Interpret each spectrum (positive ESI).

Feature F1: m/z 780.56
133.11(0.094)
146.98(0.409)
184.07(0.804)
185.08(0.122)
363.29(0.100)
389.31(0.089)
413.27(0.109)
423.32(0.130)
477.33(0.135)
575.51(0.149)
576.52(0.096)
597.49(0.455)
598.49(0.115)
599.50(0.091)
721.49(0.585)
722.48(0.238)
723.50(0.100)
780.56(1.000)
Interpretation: Ion C44H79NO8P+, likely [M+H]+ of C44H78NO8P; structure open. Class: Glycerophospholipids. Estimated probability 0.75. Eluted at 8.9 min.

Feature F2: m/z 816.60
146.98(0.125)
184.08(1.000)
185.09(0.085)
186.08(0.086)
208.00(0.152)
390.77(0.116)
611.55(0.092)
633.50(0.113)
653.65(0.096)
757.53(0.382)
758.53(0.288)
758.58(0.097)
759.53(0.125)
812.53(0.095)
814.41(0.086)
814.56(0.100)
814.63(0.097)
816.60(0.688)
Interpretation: Ion formula probably C46H84NNaO7P+. Another ion of the same compound would help confirm this. Estimated probability 0.82. Eluted at 8.9 min.

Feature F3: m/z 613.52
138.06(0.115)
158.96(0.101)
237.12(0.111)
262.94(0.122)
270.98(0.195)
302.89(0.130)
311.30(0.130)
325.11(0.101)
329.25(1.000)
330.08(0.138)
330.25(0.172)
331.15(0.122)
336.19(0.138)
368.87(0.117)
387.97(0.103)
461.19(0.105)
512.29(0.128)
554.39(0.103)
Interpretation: Ion formula probably C40H69O4+. Eluted at 8.9 min.

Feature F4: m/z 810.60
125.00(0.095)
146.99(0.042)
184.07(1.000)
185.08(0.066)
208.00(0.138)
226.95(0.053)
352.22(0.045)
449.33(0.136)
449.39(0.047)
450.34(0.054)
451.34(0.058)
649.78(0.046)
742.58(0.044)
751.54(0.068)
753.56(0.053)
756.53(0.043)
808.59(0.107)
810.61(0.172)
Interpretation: Probably PC 38:4, C46H84NO8P, as [M+H]+. Estimated probability 0.77. Eluted at 8.9 min.

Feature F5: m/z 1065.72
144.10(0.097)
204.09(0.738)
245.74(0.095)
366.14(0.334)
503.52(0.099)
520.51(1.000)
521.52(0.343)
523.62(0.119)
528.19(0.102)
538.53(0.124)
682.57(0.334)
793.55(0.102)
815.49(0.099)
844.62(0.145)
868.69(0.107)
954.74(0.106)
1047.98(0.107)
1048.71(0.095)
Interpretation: Ion formula probably C54H101N2O18+. A better scan would help confirm this. Eluted at 9.0 min.

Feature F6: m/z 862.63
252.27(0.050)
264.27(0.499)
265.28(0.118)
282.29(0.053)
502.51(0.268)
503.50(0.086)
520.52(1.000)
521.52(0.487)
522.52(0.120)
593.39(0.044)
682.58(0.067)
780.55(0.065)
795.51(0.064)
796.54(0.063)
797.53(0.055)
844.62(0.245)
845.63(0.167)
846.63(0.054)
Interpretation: A weak lead: Hex2Cer 34:1;O2, C46H87NO13, [M+H]+. Estimated probability 0.59. Eluted at 9.3 min.

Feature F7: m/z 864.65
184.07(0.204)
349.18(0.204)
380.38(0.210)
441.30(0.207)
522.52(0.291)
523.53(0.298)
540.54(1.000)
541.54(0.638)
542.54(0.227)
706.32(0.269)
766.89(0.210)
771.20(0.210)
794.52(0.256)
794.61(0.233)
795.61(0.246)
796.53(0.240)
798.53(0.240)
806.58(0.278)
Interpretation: Ion formula probably C46H90NO13+. A better scan would help confirm this. Eluted at 9.7 min.

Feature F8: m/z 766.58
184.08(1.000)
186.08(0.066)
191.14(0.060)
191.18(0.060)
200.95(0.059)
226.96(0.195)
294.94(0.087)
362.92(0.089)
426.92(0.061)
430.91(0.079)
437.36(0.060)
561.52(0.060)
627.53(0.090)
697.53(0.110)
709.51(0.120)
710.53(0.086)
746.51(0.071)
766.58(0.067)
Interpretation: Ion formula probably C44H81NO7P+. Estimated probability 0.79. Eluted at 9.7 min.

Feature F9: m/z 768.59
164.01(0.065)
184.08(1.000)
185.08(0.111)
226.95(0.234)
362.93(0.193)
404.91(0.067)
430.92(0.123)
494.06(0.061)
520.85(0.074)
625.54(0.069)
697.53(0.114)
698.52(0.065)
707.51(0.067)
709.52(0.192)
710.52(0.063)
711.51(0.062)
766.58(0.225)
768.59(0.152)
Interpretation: A weak lead: PC O-36:4, C44H83NO7P, [M]+. Eluted at 9.7 min.

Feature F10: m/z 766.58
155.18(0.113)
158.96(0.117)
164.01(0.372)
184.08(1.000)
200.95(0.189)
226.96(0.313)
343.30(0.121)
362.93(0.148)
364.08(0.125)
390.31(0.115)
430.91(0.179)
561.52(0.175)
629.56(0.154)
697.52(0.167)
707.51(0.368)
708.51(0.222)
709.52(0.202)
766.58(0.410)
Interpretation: Ion formula probably C44H81NO7P+. A better scan would help confirm this. Eluted at 10.1 min.

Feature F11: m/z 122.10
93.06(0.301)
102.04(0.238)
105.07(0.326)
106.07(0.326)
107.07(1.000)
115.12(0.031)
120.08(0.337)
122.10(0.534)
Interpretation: Ion C8H12N+, likely [M+H]+ of C8H11N; structure open. A better scan would help confirm this. Estimated probability 0.83. Eluted at 10.2 min.
Ranked candidates for C8H11N [M+H]+: N,N-Dimethylaniline, CN(C)c1ccccc1, p=0.48 | 2,4,6-Trimethylpyridine, Cc1cc(C)nc(C)c1, p=0.04 | other, p=0.48

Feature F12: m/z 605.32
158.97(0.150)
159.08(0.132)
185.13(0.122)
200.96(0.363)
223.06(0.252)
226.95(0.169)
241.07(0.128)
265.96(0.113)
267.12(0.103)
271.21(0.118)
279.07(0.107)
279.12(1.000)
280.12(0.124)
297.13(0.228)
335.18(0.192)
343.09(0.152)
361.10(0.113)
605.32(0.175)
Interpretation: Likely Bis (2,4-di-tert-butylphenyl) pentaerythritol diphosphite, CC(C)(C)c1ccc(OP2OCC3(CO2)COP(Oc2ccc(C(C)(C)C)cc2C(C)(C)C)OC3)c(C(C)(C)C)c1 (C33H50O6P2, [M+H]+). Class: Benzene and substituted derivatives. Estimated probability 0.83. Eluted at 10.3 min.
Ranked candidates for C33H50O6P2 [M+H]+: Bis (2,4-di-tert-butylphenyl) pentaerythritol diphosphite, CC(C)(C)c1ccc(OP2OCC3(CO2)COP(Oc2ccc(C(C)(C)C)cc2C(C)(C)C)OC3)c(C(C)(C)C)c1, p=0.83 | other, p=0.17

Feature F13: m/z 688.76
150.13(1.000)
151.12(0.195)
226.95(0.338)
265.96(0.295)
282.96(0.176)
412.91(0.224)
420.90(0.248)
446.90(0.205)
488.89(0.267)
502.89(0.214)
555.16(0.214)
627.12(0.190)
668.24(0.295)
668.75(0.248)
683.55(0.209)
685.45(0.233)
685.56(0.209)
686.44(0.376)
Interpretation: Reads as inorganic or metal-containing ion. Estimated probability 0.65. Eluted at 10.3 min.

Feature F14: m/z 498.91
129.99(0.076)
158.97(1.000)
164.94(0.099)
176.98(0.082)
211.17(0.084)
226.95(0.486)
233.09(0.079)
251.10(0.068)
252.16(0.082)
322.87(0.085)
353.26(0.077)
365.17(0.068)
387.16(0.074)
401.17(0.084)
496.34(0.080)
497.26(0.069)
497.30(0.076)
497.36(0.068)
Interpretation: Reads as inorganic or metal-containing ion. A better scan would help confirm this. Estimated probability 0.75. Eluted at 10.6 min.

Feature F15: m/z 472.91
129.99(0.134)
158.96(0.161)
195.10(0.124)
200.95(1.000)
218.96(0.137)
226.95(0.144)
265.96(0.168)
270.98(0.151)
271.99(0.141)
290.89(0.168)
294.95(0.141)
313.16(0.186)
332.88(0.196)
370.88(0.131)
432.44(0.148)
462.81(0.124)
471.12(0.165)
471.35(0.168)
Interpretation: Reads as inorganic or metal-containing ion. Estimated probability 0.65. Eluted at 10.8 min.

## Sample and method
Organism: Homo sapiens
Mass spectrometer: maXis
This injection: method: Bruker maXis qTOF, positive mode, LC-MS/MS; extract: ethyl acetate then methanol; material: sputum; clinical group: cystic fibrosis
Data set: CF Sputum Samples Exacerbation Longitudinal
Keywords: cystic fibrosis, sputum
